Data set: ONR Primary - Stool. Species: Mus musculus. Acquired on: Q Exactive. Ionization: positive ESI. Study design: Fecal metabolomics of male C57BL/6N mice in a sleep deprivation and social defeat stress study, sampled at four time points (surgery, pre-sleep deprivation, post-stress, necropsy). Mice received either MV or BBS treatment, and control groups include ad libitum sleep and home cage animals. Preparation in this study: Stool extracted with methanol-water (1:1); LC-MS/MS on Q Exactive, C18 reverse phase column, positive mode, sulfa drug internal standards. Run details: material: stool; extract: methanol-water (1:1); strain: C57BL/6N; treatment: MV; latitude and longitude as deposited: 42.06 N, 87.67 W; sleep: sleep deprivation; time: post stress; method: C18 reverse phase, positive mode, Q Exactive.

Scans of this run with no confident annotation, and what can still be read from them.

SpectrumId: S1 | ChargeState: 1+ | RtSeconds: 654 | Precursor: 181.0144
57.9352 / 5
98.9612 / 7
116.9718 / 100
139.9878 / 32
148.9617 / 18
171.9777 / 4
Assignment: Likely inorganic or metal-containing ion. Estimated probability 0.80.

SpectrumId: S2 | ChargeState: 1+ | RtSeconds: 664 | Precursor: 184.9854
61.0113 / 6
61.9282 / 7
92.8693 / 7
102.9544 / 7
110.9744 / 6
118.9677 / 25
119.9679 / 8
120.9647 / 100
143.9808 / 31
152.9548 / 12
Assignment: Likely inorganic or metal-containing ion. Estimated probability 0.80.

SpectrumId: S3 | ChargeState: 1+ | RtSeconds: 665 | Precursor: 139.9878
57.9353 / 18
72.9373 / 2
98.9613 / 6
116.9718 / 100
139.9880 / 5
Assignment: Likely inorganic or metal-containing ion. Estimated probability 0.80.

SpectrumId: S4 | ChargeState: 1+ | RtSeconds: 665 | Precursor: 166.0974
63.9672 / 3
83.0604 / 4
84.9456 / 12
102.9561 / 15
115.9640 / 22
116.9719 / 14
124.0868 / 100 (C6H10N3+)
125.0711 / 6 (C6H9N2O+)
125.0820 / 13
125.9724 / 16
133.9746 / 5
166.0972 / 40 (C8H12N3O+ (precursor))
Assignment: C8H12N3O+; most likely C8H11N3O as [M+H]+. No structure assigned. Estimated probability 0.87.
Candidates for C8H11N3O [M+H]+, with the chance of each: N-(4,6-dimethylpyrimidin-2-yl)acetamide, CC(=O)Nc1nc(C)cc(C)n1: 0.08; N-(2,6-dimethylpyrimidin-4-yl)acetamide, CC(=O)Nc1cc(C)nc(C)n1 (in silico): 0.04; 1-(4,6-dimethyl-1,3,5-triazin-2-yl)propan-2-one, CC(=O)Cc1nc(C)nc(C)n1: 0.04; other: 0.84

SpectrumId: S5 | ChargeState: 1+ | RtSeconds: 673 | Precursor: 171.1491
62.8929 / 6
72.0446 / 72 (C3H6NO+)
83.0856 / 13 (C6H11+)
89.0708 / 86 (C3H9N2O+)
116.9721 / 11
171.1493 / 100 (C9H19N2O+ (precursor))
Assignment: Tentatively 3-Cyclohexyl-1,1-dimethylurea, CN(C)C(=O)NC1CCCCC1 (C9H18N2O, [M+H]+). Estimated probability 0.66.
Candidates for C9H18N2O [M+H]+, with the chance of each: 3-Cyclohexyl-1,1-dimethylurea, CN(C)C(=O)NC1CCCCC1: 0.66; other: 0.34

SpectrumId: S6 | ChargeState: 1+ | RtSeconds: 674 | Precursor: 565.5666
113.8962 / 6
145.8925 / 6
150.0449 / 5
281.2952 / 25 (C18H37N2+)
282.2783 / 100 (C18H36NO+)
299.3045 / 10 (C18H39N2O+)
309.3261 / 12 (C20H41N2+)
310.3089 / 80
425.8763 / 7
441.1850 / 7
441.7538 / 5
Assignment: Likely N-[2-(hexadecanoylamino)ethyl]octadecanamide, CCCCCCCCCCCCCCCCCC(=O)NCCNC(=O)CCCCCCCCCCCCCCC or a close isomer (C36H72N2O2, [M+H]+). Estimated probability 0.72.
Candidates for C36H72N2O2 [M+H]+, with the chance of each: N-[2-(hexadecanoylamino)ethyl]octadecanamide, CCCCCCCCCCCCCCCCCC(=O)NCCNC(=O)CCCCCCCCCCCCCCC: 0.72; other: 0.28

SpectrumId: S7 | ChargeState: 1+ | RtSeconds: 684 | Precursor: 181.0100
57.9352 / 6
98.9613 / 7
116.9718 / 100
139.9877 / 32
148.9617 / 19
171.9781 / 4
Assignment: Likely inorganic or metal-containing ion. Estimated probability 0.80.

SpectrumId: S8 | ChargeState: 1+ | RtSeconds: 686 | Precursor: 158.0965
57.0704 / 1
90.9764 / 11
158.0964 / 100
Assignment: Likely inorganic or metal-containing ion. This scan alone may not settle the call. Estimated probability 0.77.

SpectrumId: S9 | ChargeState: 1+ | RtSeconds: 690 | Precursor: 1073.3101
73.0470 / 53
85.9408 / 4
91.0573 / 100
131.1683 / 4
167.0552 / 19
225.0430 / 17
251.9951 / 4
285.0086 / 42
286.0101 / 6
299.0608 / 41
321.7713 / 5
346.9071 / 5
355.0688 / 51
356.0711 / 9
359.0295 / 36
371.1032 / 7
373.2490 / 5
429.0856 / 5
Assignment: Likely siloxane background ion. Estimated probability 0.95.

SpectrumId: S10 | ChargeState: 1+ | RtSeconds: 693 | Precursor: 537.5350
258.8882 / 6
281.2958 / 20 (C18H37N2+)
282.2783 / 100 (C18H36NO+)
282.3047 / 7
299.3059 / 22 (C18H39N2O+)
305.9932 / 6
477.4459 / 6
Assignment: Likely N-[2-(hexadecanoylamino)ethyl]hexadecanamide, CCCCCCCCCCCCCCCC(=O)NCCNC(=O)CCCCCCCCCCCCCCC or a close isomer (C34H68N2O2, [M+H]+). Likely class: Fatty Acyls. Estimated probability 0.72.
Candidates for C34H68N2O2 [M+H]+, with the chance of each: N-[2-(hexadecanoylamino)ethyl]hexadecanamide, CCCCCCCCCCCCCCCC(=O)NCCNC(=O)CCCCCCCCCCCCCCC: 0.72; 2-hexyl-N-[2-(2-hexyldecanoylamino)ethyl]decanamide, CCCCCCCCC(CCCCCC)C(=O)NCCNC(=O)C(CCCCCC)CCCCCCCC: 0.04; other: 0.24

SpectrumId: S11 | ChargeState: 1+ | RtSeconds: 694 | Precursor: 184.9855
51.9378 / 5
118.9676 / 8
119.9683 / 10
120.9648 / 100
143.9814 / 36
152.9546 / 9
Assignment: Likely inorganic or metal-containing ion. Estimated probability 0.80.

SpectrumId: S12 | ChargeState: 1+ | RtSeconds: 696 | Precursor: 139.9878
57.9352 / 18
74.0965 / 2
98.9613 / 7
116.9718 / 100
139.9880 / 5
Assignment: Likely inorganic or metal-containing ion. Estimated probability 0.80.

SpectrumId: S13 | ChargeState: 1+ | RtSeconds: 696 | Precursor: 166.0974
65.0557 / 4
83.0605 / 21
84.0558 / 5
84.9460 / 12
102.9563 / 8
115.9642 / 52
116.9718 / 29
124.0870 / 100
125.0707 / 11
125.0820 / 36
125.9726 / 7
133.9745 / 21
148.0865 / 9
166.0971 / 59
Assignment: Ion formula C8H12N3O+; adduct and structure open. This scan alone may not settle the call.

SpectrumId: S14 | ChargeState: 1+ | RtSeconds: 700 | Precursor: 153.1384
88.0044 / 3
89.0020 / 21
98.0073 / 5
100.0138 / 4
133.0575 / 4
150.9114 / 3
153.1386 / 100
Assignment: Ion formula probably C9H17N2+. This scan alone may not settle the call.

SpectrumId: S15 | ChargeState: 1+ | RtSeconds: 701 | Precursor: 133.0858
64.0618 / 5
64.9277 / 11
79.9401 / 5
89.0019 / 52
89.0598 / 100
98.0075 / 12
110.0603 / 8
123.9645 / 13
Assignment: Low-mass fragments fit 89.0598 C4H9O2+. Often a marker: 89.0598 (polyethylene glycol unit); isomers are possible.
